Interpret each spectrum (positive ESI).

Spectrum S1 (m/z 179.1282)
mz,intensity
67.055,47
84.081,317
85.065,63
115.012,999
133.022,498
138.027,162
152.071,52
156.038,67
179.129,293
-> Ion formula probably C9H15N4+. This spectrum alone may not be enough to confirm it. Some main peaks are unassigned, so the spectrum may be mixed. RT 0.8 min.

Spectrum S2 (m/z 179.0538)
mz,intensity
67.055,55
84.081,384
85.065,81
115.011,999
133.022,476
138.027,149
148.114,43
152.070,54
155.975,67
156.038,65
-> Formula: undetermined. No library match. RT 0.8 min.

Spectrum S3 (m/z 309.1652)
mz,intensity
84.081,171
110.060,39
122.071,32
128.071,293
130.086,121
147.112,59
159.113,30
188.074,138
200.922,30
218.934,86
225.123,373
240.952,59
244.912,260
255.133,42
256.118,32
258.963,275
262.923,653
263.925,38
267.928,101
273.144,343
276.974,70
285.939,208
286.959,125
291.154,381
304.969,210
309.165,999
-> Precursor loses H2O to 291.154, 2 H2O to 273.144. Composition C12H25N2O7+; not identified further. RT 0.8 min.

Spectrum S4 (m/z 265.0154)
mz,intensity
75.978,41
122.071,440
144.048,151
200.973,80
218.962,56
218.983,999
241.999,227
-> Likely metal adduct ion. Confidence 0.66. RT 0.9 min.

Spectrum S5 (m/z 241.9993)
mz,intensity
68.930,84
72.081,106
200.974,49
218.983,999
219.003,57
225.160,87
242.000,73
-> Likely inorganic or metal-containing ion. Confidence 0.65. RT 0.9 min.

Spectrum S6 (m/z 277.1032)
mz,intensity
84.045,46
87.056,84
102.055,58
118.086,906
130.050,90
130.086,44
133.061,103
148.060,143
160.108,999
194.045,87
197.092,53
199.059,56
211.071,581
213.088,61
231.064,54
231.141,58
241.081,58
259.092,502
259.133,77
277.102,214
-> Precursor loses H2O to 259.092, C5H7NO3 to 148.060. Fragments with one fitting formula: 148.060 C5H10NO4+, 130.050 C5H8NO3+, 118.086 C5H12NO2+, 102.055 C4H8NO2+, 87.056 C3H7N2O+. Formula: undetermined. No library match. RT 1.0 min.

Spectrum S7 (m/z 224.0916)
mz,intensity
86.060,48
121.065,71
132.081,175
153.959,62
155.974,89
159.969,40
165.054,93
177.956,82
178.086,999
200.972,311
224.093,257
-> Precursor loses CH2O2 to 178.086. C11H14NO4+; most likely C11H13NO4 as [M+H]+. No structure assigned. Likely class: Carboxylic acids and derivatives. A better scan would help confirm this. Confidence 0.89. RT 1.1 min.

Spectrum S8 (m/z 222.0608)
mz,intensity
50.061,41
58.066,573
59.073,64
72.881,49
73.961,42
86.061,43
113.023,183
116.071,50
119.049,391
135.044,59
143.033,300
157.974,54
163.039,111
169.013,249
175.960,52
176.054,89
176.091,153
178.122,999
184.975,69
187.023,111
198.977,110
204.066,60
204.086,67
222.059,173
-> Precursor loses H2O + NH3 to 187.023. Ion formula probably C7H12NO7+. This spectrum alone may not be enough to confirm it. RT 1.1 min.

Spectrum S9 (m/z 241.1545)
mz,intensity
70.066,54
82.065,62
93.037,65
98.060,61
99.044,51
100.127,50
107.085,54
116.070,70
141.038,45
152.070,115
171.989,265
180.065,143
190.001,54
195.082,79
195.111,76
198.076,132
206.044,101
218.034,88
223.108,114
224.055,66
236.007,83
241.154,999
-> Composition C12H21N2O3+; not identified further. A better scan would help confirm this. RT 1.3 min.

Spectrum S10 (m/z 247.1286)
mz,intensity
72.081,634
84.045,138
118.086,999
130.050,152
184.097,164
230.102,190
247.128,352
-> Precursor loses NH3 to 230.102, C5H7NO3 to 118.086. Likely gamma-glutamylvaline, CC(C)C(NC(=O)CCC(N)C(=O)O)C(=O)O (C10H18N2O5, [M+H]+). Confidence 0.70. RT 1.4 min.
Ranked candidates for C10H18N2O5 [M+H]+: gamma-glutamylvaline, CC(C)C(NC(=O)CCC(N)C(=O)O)C(=O)O 0.70; 2-amino-5-[[(1S)-1-carboxybutyl]amino]-5-oxopentanoic acid, CCCC(NC(=O)CCC(N)C(=O)O)C(=O)O 0.04; none of these 0.26

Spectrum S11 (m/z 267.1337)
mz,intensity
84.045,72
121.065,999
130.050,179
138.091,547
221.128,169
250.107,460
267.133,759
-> Precursor loses NH3 to 250.107, CH2O2 to 221.128, C5H7NO3 to 138.091. Likely gamma-glutamyltyramine, NC(CCC(=O)NCCc1ccc(O)cc1)C(=O)O (C13H18N2O4, [M+H]+). Likely class: Carboxylic acids and derivatives. Confidence 0.72. RT 1.7 min.
Ranked candidates for C13H18N2O4 [M+H]+: gamma-glutamyltyramine, NC(CCC(=O)NCCc1ccc(O)cc1)C(=O)O 0.72; NC(=O)CCC(NCCc1ccc(O)cc1)C(=O)O 0.03; none of these 0.25

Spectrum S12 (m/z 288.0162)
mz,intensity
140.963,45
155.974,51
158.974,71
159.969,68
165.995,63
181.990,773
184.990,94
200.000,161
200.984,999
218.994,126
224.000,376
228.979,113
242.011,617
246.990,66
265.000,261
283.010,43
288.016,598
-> Probably not a sample metabolite as such: iron adduct ion, FeC9H14NO6+. Confidence 0.83. RT 1.9 min.

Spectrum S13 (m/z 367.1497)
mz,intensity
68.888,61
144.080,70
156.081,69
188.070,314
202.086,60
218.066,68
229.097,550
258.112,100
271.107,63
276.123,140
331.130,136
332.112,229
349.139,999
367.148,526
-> Precursor loses H2O to 349.139, H2O + NH3 to 332.112. [M+H]+ of C17H22N2O7; probably 1-beta-D-Glucopyranosyl-L-tryptophan, NC(Cc1cn(C2OC(CO)C(O)C(O)C2O)c2ccccc12)C(=O)O or a near isomer. Confidence 0.83. RT 2.0 min.
Ranked candidates for C17H22N2O7 [M+H]+: Tryptophan 2-C-mannoside, NC(Cc1c(C2OC(CO)C(O)C(O)C2O)[nH]c2ccccc12)C(=O)O 0.30; 1-beta-D-Glucopyranosyl-L-tryptophan, NC(Cc1cn(C2OC(CO)C(O)C(O)C2O)c2ccccc12)C(=O)O 0.22; O=C(O)C1Cc2c([nH]c3ccccc23)C(C(O)C(O)C(O)C(O)CO)N1 0.03; none of these 0.45

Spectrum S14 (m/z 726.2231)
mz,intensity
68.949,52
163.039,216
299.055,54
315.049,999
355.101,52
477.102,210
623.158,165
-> C32H40NO18+; most likely C32H36O18 as [M+NH4]+. No structure assigned. A better scan would help confirm this. Confidence 0.87. RT 2.9 min.
Ranked candidates for C32H36O18 [M+NH4]+: O=C(OC1CC(O)(C(=O)O)CC(O)C1O)C1C(C(=O)OC2CC(O)(C(=O)O)CC(O)C2O)C(c2ccc(O)c(O)c2)C1c1ccc(O)c(O)c1 0.15; none of these 0.85

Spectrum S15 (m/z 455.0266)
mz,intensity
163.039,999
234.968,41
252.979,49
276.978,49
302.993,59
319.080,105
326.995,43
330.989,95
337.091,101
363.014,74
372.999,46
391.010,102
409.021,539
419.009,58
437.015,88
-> Precursor loses CH2O2 to 409.021, CH2O2 + H2O to 391.010. Candidate ion formulas, none certain: C12H16N4O11PS+ 0.16. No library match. RT 3.0 min.

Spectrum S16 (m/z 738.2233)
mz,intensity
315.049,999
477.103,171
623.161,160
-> Candidate ion formulas, none certain: C33H40NO18+ 0.79. The first would be C33H36O18 as [M+NH4]+. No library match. RT 4.7 min.

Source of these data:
Organism: Solanum
Acquired on: Q Exactive Plus
Preparation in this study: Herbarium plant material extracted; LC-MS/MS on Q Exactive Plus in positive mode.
Method: positive mode, Q Exactive Plus
Material: herbarium plant specimen
Study: RFA Herbarium Solanum samples 2018
Repository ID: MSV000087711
